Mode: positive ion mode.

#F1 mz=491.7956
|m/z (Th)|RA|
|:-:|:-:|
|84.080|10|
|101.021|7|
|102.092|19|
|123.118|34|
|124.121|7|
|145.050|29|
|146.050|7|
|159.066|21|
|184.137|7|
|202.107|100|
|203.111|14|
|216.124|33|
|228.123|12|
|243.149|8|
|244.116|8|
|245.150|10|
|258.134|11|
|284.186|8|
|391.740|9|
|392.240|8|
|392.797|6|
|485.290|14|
Low-mass fragments fit 84.080 C5H10N+. Elutes at 201 s.

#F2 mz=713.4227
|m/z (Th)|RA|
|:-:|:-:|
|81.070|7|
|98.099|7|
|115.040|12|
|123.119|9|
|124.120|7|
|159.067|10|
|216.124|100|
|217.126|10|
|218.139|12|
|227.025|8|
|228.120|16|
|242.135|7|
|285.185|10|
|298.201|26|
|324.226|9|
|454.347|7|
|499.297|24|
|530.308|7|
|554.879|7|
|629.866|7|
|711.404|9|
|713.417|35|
Low-mass fragments fit 81.070 C6H9+. Elutes at 215 s.

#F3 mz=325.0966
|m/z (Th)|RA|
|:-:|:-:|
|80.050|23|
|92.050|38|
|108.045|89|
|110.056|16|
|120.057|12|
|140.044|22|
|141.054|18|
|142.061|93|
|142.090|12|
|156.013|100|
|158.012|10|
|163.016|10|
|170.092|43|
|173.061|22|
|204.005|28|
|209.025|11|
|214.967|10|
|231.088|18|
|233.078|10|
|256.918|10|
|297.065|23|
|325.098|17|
[M+H]+ of C13H16N4O4S; a weak lead is CCOc1nc(NS(=O)(=O)c2ccc(N)cc2)ncc1OC or something close to it. Elutes at 273 s.
Assigned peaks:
- 80.050: C5H6N+
- 92.050: C6H6N+
- 108.045: C6H6NO+
- 141.054: C7H9O3+
- 142.061: C5H8N3O2+
- 156.013: C6H6NO2S+
- 170.092: C7H12N3O2+
- 173.061: C11H9O2+
- 231.088: C11H11N4O2+
- 297.065: C11H13N4O4S+
- 325.098: C13H17N4O4S+ (precursor)

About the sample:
MS platform: maXis
Method: RPLC positive mode, maXis impact HD
Run type: blank
Title: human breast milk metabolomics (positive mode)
Keywords: breast milk, prenatal, drugs
